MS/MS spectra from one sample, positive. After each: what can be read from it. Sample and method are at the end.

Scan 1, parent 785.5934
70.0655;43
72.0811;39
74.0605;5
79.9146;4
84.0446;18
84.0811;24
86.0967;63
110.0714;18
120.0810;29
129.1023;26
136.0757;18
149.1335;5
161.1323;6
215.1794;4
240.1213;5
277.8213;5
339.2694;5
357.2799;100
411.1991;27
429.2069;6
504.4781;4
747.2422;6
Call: Fragments with one fitting formula: 161.1323 C12H17+, 136.0757 C8H10NO+, 120.0810 C8H10N+, 110.0714 C5H8N3+, 86.0967 C5H12N+, 84.0811 C5H10N+, 84.0446 C4H6NO+, 74.0605 C3H8NO+, 72.0811 C4H10N+, 70.0655 C4H8N+. It comes off at 5.6 min.

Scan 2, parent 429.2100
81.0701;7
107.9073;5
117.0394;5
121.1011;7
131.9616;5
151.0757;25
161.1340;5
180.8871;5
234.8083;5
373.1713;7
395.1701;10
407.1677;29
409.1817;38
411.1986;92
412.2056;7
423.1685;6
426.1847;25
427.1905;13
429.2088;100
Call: Losses from the precursor: H2O to 411.1986. Fragments with one fitting formula: 121.1011 C9H13+, 81.0701 C6H9+. It comes off at 5.6 min.

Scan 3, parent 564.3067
67.0547;8 = C5H7+
79.0546;8 = C6H7+
81.0701;7 = C6H9+
86.0966;39 = C5H12N+
91.0544;8 = C7H7+
93.0700;9 = C7H9+
95.0858;6 = C7H11+
104.1071;7 = C5H14NO+
105.0699;4
107.0856;4 = C8H11+
117.0703;4
119.0857;4 = C9H11+
129.0549;4 = C6H9O3+
131.0857;5 = C10H11+
145.1011;3
146.9820;100 = C2H5NaO4P+
359.2588;8 = C23H35O3+
381.2406;21
505.2334;39 = C25H39NaO7P+ loss of C3H9N
506.2375;6
564.3074;10 = precursor
Call: Likely the lipid LPC 20:5 (C28H48NO7P, [M+Na]+). It comes off at 5.6 min.

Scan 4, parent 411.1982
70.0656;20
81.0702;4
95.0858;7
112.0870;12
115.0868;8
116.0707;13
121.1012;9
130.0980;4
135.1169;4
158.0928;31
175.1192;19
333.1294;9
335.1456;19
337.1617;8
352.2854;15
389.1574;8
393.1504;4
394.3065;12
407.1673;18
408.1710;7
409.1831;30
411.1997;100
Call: Fragments with one fitting formula: 158.0928 C6H12N3O2+, 135.1169 C10H15+, 121.1012 C9H13+, 116.0707 C5H10NO2+, 115.0868 C5H11N2O+, 112.0870 C5H10N3+, 95.0858 C7H11+, 81.0702 C6H9+, 70.0656 C4H8N+. It comes off at 5.6 min.

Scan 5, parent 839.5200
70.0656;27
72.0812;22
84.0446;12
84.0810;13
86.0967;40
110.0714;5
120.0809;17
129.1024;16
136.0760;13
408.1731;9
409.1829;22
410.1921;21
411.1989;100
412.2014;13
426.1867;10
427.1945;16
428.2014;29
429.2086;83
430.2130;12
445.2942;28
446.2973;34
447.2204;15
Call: Fragments with one fitting formula: 136.0760 C8H10NO+, 120.0809 C8H10N+, 110.0714 C5H8N3+, 86.0967 C5H12N+, 84.0810 C5H10N+, 84.0446 C4H6NO+, 72.0812 C4H10N+, 70.0656 C4H8N+. It comes off at 5.7 min.

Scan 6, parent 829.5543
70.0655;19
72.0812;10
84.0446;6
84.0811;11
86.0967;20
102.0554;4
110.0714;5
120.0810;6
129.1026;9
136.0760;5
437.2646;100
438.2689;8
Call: Fragments with one fitting formula: 120.0810 C8H10N+, 110.0714 C5H8N3+, 86.0967 C5H12N+, 84.0811 C5H10N+, 84.0446 C4H6NO+, 72.0812 C4H10N+, 70.0655 C4H8N+. It comes off at 5.7 min.

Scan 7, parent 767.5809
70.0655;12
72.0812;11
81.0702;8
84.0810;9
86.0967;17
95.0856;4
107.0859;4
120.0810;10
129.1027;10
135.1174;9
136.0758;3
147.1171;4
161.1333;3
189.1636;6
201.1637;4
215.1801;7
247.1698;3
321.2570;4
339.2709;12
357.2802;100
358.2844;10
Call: Fragments with one fitting formula: 135.1174 C10H15+, 120.0810 C8H10N+, 86.0967 C5H12N+, 84.0810 C5H10N+, 81.0702 C6H9+, 72.0812 C4H10N+, 70.0655 C4H8N+. It comes off at 5.7 min.

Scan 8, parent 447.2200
96.0204;4
101.0622;4
113.9687;3
174.9904;15
247.7620;4
373.1642;4
391.1780;21
407.1667;7
408.1732;6
409.1831;21
410.1973;7
411.1987;100 = C26H24FN4+ loss of 2 H2O
412.2024;7
413.1776;5 = C25H22FN4O+ loss of CH6O
426.1879;5
427.1932;5
428.2059;7
429.2093;80 = C26H26FN4O+ loss of H2O
430.2145;5
447.2154;34 = precursor
Call: Best ion formula, uncertain: C26H28FN4O2+. This scan alone may not settle the call. It comes off at 5.7 min.

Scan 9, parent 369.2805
55.0548;10 = C4H7+
81.0703;15 = C6H9+
85.0286;10 = C4H5O2+
93.0702;13 = C7H9+
95.0859;15 = C7H11+
107.0858;14 = C8H11+
109.1012;10 = C8H13+
115.0753;16 = C6H11O2+
121.1013;10 = C9H13+
133.1017;10 = C10H13+
135.1170;12 = C10H15+
145.1021;15 = C11H13+
147.1171;11 = C11H15+
159.1169;16 = C12H15+
185.1328;12 = C14H17+ loss of C11H20O2
199.1485;10 = C15H19+ loss of C10H18O2
209.1332;10 = C16H17+ loss of C9H20O2
213.1646;16 = C16H21+ loss of C9H16O2
227.1444;12 = C16H19O+ loss of C9H18O
319.2434;12 = C24H31+ loss of CH6O2
337.2527;15 = C24H33O+ loss of CH4O
369.2812;100 = precursor
Call: C25H37O2+; most likely C25H40O4 as [M+H-2H2O]+. No structure assigned. Likely class: Steroids and steroid derivatives. It comes off at 5.7 min.

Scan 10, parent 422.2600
95.0860;8 = C7H11+
154.9805;6
155.0108;5
155.0430;40 = C4H8N2NaO3+
308.2205;6 = C16H31NNaO3+ loss of C4H6N2O2
310.2628;5
333.2526;31
405.2367;55 = C20H34N2NaO5+ loss of NH3
406.2466;5
418.3704;6
422.2646;100 = precursor
Call: [M+Na]+ of C20H37N3O5; a weak lead is CCCCCCCCCCCCCC(=O)NCC(=O)NC(CC(N)=O)C(=O)O or something close to it. Likely class: Carboxylic acids and derivatives. It comes off at 5.8 min.
Candidates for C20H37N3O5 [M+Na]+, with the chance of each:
  CCCCCCCCCCCCCC(=O)NCC(=O)NC(CC(N)=O)C(=O)O 21%
  something else 79%

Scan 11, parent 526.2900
55.0548;5 = C4H7+
67.0547;27 = C5H7+
70.0657;5 = C4H8N+
79.0545;30 = C6H7+
81.0702;13 = C6H9+
86.0966;6 = C5H12N+
91.0544;25 = C7H7+
93.0701;26 = C7H9+
95.0858;23 = C7H11+
104.1071;40 = C5H14NO+
105.0706;13 = C8H9+
107.0860;8 = C8H11+
109.1019;6 = C8H13+
117.0702;7 = C9H9+
119.0859;10 = C9H11+
131.0858;7 = C10H11+
210.2536;5
292.0918;5
385.2756;100 = C25H37O3+ loss of C2H8NO4P
386.2815;9
Call: Likely the lipid LPE 22:6 (C27H44NO7P, [M+H]+). It comes off at 5.8 min.

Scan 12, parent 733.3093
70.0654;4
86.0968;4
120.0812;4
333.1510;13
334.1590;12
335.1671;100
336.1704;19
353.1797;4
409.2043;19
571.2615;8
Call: Tentative formulas, best first: C39H49N4O6S2+ (100% of fragment height). Losses from the precursor: C12H20O10 to 409.2043. It comes off at 5.8 min.

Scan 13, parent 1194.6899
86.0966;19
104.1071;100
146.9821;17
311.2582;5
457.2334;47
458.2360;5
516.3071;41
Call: Fragments with one fitting formula: 104.1071 C5H14NO+, 86.0966 C5H12N+. It comes off at 5.8 min.

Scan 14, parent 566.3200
67.0547;7 = C5H7+
81.0702;8 = C6H9+
86.0966;41 = C5H12N+
91.0543;6 = C7H7+
93.0699;5 = C7H9+
95.0857;5 = C7H11+
104.1072;29 = C5H14NO+
105.0704;3
119.0858;9 = C9H11+
133.1008;4 = C10H13+
146.9820;100 = C2H5NaO4P+
184.0734;12
361.2751;6 = C23H37O3+
383.2561;16
507.2496;43 = C25H41NaO7P+ loss of C3H9N
566.3232;14 = precursor
Call: C28H50NNaO7P+; most likely C28H50NO7P as [M+Na]+. No structure assigned. Likely class: Glycerophospholipids. It comes off at 5.8 min.

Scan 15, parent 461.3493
60.0562;5
67.0547;4 = C5H7+
70.0655;26 = C4H8N+
79.0544;4 = C6H7+
81.0701;6 = C6H9+
91.0544;5 = C7H7+
93.0701;7 = C7H9+
95.0856;7 = C7H11+
105.0700;4 = C8H9+
112.0871;13 = C5H10N3+
114.1028;3 = C5H12N3+
115.0870;8 = C5H11N2O+
116.0707;19 = C5H10NO2+
119.0857;7 = C9H11+
126.0221;8
130.0978;3 = C5H12N3O+
133.1012;4 = C10H13+
158.0928;25 = C6H12N3O2+
175.1196;20 = C6H15N4O2+
319.2414;4 = C24H31+ loss of C2H14N4O3
337.2529;6 = C24H33O+ loss of C2H12N4O2
461.3492;100 = precursor
Call: Likely the lipid FA 20:4 amide of arginine (C26H44N4O3, [M+H]+). It comes off at 5.8 min.

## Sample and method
Source: Mus musculus
Instrument: Q Exactive
Study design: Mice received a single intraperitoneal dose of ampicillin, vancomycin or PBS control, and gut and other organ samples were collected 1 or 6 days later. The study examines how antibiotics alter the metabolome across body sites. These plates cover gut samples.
Run details: method: reverse phase C18, positive ESI, Q Exactive; material: jejunum; extract: methanol-water (1:1)
Title: ABX 3D Mouse Plates 1-16
